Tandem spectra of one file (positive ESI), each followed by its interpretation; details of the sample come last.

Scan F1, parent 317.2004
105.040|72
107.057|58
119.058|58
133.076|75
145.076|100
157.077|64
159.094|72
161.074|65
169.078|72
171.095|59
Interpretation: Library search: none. No formula scored well. Small ions: 145.076 C9H9N2+, 133.076 C8H9N2+. Observed at 3.2 min.

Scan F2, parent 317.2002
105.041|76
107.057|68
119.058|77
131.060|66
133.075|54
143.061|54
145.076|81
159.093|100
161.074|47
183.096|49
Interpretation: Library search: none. No formula scored well. Small ions: 145.076 C9H9N2+, 131.060 C8H7N2+. Observed at 3.2 min.

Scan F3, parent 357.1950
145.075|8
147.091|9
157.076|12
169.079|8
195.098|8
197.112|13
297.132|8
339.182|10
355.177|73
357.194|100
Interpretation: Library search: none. Ranked ion formulas (unconfirmed): C17H30N2O4P+ 0.33. Small ions: 157.076 C10H9N2+. Observed at 3.3 min.

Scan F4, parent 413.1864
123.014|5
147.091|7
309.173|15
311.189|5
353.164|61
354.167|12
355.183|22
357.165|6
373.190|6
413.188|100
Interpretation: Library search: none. No formula scored well. Neutral losses: C2H4O2 to 353.164. Small ions: 147.091 C9H11N2+. Observed at 3.4 min.

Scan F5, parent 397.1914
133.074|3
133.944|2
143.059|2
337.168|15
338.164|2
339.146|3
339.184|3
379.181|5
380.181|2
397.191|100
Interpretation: Best ion formula, uncertain: C26H25N2O2+. Observed at 3.6 min.

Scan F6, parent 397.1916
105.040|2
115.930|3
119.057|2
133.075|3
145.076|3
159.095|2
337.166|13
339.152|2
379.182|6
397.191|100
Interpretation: Best ion formula, uncertain: C26H25N2O2+. Observed at 3.6 min.

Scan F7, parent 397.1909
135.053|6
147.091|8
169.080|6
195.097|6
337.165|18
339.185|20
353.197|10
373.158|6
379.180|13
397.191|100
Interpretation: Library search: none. No formula scored well. Neutral losses: H2O to 379.180. Small ions: 147.091 C9H11N2+. Observed at 3.7 min.

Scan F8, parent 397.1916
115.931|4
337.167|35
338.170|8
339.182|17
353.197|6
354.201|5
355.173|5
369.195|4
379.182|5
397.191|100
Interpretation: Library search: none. No formula scored well. Neutral losses: CO to 369.195. Observed at 3.7 min.

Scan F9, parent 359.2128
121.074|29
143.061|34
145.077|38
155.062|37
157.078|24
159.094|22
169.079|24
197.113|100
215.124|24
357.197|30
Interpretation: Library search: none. No formula scored well. Small ions: 143.061 C9H7N2+. Observed at 3.8 min.

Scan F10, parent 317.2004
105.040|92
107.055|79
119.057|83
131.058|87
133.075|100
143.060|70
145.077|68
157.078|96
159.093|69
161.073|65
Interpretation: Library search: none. No formula scored well. Small ions: 143.060 C9H7N2+. Observed at 3.9 min.

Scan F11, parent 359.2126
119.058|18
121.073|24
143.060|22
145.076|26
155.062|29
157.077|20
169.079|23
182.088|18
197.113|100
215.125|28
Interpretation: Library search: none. No formula scored well. Small ions: 145.076 C9H9N2+, 143.060 C9H7N2+. Observed at 3.9 min.

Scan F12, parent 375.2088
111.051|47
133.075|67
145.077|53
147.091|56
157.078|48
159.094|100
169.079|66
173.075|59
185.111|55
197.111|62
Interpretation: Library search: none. No formula scored well. Observed at 3.9 min.

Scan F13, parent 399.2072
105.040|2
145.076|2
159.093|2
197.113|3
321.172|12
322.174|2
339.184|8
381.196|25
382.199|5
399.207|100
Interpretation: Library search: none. No formula scored well. Neutral losses: H2O to 381.196. Small ions: 145.076 C9H9N2+. Observed at 3.9 min.

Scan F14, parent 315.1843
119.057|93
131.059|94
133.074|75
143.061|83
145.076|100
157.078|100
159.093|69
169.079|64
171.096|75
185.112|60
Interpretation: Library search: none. No formula scored well. Small ions: 145.076 C9H9N2+. Observed at 3.9 min.

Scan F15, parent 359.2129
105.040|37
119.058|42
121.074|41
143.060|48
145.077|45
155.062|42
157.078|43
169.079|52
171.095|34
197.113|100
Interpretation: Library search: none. No formula scored well. Small ions: 143.060 C9H7N2+. Observed at 3.9 min.

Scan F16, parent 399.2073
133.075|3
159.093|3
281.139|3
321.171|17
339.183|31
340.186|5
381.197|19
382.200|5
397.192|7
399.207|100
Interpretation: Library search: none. No formula scored well. Neutral losses: H2O to 381.197. Observed at 3.9 min.

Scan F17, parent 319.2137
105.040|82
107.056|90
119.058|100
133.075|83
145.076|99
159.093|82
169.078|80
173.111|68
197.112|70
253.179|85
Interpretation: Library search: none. No formula scored well. Small ions: 145.076 C9H9N2+. Observed at 4.0 min.

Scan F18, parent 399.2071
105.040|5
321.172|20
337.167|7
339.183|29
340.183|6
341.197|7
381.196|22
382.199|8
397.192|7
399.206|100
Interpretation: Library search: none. No formula scored well. Neutral losses: H2O to 381.196. Observed at 4.0 min.

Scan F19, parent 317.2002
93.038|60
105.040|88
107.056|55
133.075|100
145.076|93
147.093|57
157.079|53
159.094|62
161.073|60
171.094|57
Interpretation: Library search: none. No formula scored well. Small ions: 145.076 C9H9N2+. Observed at 4.0 min.

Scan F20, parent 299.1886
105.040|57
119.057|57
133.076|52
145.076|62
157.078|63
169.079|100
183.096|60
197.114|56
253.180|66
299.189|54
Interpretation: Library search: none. No formula scored well. Observed at 4.1 min.

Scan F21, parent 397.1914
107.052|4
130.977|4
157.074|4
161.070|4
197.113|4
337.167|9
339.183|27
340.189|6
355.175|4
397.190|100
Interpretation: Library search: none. No formula scored well. Observed at 4.2 min.

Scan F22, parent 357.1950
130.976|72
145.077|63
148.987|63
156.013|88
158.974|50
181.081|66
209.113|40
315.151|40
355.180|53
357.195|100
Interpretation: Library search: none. No formula scored well. Observed at 4.3 min.

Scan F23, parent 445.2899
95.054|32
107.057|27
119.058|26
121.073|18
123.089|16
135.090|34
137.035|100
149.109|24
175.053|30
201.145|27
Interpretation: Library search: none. No formula scored well. Observed at 4.3 min.

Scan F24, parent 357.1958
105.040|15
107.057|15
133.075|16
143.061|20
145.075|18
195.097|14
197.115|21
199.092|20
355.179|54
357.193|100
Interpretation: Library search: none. No formula scored well. Observed at 4.3 min.

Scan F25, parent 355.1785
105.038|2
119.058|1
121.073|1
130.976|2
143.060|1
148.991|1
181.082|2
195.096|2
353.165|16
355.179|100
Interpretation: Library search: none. No formula scored well. Small ions: 143.060 C9H7N2+. Observed at 4.3 min.

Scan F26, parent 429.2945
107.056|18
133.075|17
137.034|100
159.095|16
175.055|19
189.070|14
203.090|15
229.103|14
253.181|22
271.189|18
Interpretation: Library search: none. No formula scored well. Observed at 4.3 min.

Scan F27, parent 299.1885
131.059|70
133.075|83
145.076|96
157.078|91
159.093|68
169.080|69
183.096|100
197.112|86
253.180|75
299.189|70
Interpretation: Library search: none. No formula scored well. Small ions: 145.076 C9H9N2+. Observed at 4.4 min.

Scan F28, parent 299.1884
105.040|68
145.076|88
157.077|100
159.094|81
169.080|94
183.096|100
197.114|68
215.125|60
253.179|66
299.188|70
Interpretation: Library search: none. No formula scored well. Small ions: 145.076 C9H9N2+. Observed at 4.5 min.

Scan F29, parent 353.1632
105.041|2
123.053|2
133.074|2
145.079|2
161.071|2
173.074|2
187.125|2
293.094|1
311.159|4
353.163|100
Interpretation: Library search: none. No formula scored well. Observed at 4.5 min.

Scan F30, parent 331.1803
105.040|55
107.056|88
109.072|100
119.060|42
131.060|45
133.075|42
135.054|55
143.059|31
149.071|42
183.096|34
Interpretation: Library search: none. No formula scored well. Small ions: 131.060 C8H7N2+. Observed at 4.5 min.

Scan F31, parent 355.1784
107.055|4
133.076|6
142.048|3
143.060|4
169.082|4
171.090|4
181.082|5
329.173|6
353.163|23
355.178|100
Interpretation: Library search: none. Ranked ion formulas (unconfirmed): C17H28N2O4P+ 0.15. Small ions: 143.060 C9H7N2+, 133.076 C8H9N2+. Observed at 4.6 min.

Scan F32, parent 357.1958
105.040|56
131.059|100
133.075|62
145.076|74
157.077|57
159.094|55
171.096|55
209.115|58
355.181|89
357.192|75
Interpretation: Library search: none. No formula scored well. Small ions: 145.076 C9H9N2+. Observed at 4.6 min.

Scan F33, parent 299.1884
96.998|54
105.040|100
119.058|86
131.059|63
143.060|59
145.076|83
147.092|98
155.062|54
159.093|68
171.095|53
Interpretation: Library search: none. No formula scored well. Small ions: 145.076 C9H9N2+, 143.060 C9H7N2+. Observed at 4.6 min.

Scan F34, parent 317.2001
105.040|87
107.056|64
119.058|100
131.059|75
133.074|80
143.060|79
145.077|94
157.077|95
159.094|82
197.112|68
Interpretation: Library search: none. No formula scored well. Small ions: 143.060 C9H7N2+. Observed at 4.6 min.

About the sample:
Sample origin: Lobophytum sp.
Acquired on: maXis
Material: soft coral extract
Project: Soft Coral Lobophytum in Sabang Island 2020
Tags: Soft Coral, Diterpene, Cembranoids
